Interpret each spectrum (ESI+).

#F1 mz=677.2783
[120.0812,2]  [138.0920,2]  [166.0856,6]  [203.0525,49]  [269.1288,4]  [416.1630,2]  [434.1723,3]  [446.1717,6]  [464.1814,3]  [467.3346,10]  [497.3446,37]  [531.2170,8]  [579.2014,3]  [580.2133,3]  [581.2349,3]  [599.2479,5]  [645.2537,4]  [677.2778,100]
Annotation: Best ion formula, uncertain: C32H46NaO14+. tR 4.2 min.

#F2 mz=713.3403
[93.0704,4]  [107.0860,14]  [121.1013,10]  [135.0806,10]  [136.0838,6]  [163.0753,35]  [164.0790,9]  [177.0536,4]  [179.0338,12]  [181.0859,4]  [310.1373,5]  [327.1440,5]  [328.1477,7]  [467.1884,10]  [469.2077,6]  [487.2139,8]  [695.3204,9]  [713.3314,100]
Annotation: Low-mass fragments fit 135.0806 C9H11O+, 121.1013 C9H13+, 107.0860 C8H11+, 93.0704 C7H9+. Formula: undetermined. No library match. tR 4.1 min.

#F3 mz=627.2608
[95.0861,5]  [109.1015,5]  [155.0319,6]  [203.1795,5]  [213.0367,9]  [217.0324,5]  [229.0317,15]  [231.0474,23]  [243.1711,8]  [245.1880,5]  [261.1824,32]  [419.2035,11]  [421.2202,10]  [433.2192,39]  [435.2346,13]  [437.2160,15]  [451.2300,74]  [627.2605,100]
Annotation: Losses from the precursor: C6H8O6 to 451.2300. Low-mass fragments fit 109.1015 C8H13+, 95.0861 C7H11+. Formula: undetermined. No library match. tR 4.1 min.

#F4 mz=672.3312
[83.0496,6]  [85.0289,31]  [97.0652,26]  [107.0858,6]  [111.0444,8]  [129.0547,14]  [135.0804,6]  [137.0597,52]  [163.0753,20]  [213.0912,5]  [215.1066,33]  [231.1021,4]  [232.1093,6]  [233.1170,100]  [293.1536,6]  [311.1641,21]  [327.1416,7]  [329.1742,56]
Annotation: Low-mass fragments fit 135.0804 C9H11O+, 129.0547 C6H9O3+, 111.0444 C6H7O2+, 107.0858 C8H11+, 97.0652 C6H9O+, 85.0289 C4H5O2+, 83.0496 C5H7O+. Candidate ion formulas, none certain: C43H46NO6+ 0.48. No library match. tR 4.2 min.

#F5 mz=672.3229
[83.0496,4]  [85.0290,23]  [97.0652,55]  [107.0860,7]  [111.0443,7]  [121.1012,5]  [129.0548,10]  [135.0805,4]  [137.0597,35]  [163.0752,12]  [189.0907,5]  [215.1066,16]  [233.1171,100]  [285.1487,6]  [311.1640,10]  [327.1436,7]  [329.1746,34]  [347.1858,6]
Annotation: Candidate ion formulas, none certain: C32H50NO14+ 0.52. The first would be C32H46O14 as [M+NH4]+. Under C32H50NO14+: assigned ions: 347.1858 C20H27O5+, 329.1746 C20H25O4+, 327.1436 C16H23O7+, 311.1640 C20H23O3+, 285.1487 C18H21O3+, 233.1171 C14H17O3+, 215.1066 C14H15O2+, 189.0907 C12H13O2+, 163.0752 C10H11O2+, 137.0597 C8H9O2+, 135.0805 C9H11O+, 129.0548 C6H9O3+, 121.1012 C9H13+, 111.0443 C6H7O2+, 107.0860 C8H11+, 97.0652 C6H9O+, 85.0290 C4H5O2+. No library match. tR 4.1 min.

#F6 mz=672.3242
[83.0497,6](C5H7O+)  [85.0289,30](C4H5O2+)  [97.0652,17](C6H9O+)  [107.0858,5](C8H11+)  [111.0443,7](C6H7O2+)  [129.0547,15](C6H9O3+)  [137.0597,48](C8H9O2+)  [163.0753,10](C10H11O2+)  [213.0910,4](C14H13O2+)  [214.0992,4]  [215.1065,42](C14H15O2+)  [231.1018,5](C14H15O3+)  [232.1092,5]  [233.1170,100](C14H17O3+)  [293.1530,6]  [311.1638,22](C20H23O3+)  [327.1419,4]  [329.1743,62](C20H25O4+)
Annotation: Best ion formula, uncertain: C32H50NO14+. This ion alone may not settle the call. tR 4.2 min.

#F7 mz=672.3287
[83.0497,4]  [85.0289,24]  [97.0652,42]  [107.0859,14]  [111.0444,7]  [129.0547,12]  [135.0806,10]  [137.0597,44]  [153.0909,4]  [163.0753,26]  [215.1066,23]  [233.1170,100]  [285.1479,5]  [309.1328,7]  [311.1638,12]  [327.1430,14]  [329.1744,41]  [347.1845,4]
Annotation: Low-mass fragments fit 135.0806 C9H11O+, 129.0547 C6H9O3+, 111.0444 C6H7O2+, 107.0859 C8H11+, 97.0652 C6H9O+, 85.0289 C4H5O2+. Formula: undetermined. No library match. tR 4.1 min.

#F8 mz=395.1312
[85.0289,2]  [105.0185,2]  [107.0858,3](C8H11+)  [127.0392,2]  [135.0416,3](C6H8NaO2+)  [169.0474,2]  [203.0673,2]  [203.1795,2]  [209.1149,3](C10H18NaO3+)  [215.0524,7](C7H12NaO6+)  [221.0783,73](C10H14NaO4+)  [279.0832,2]  [305.1356,35](C15H22NaO5+ loss of C2H2O4)  [333.1309,2]  [377.1203,5](C17H22NaO8+ loss of H2O)  [395.1310,100](precursor)
Annotation: Likely formula C17H24O9 ([M+Na]+, ion C17H24NaO9+). tR 4.1 min.

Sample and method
Source: Stachytarpheta cayennensis
MS platform: Q Exactive
Material: plant
Latitude and longitude as deposited: 21.62 N, 158.02 W
Extract: methanol-water (4:1)
Method: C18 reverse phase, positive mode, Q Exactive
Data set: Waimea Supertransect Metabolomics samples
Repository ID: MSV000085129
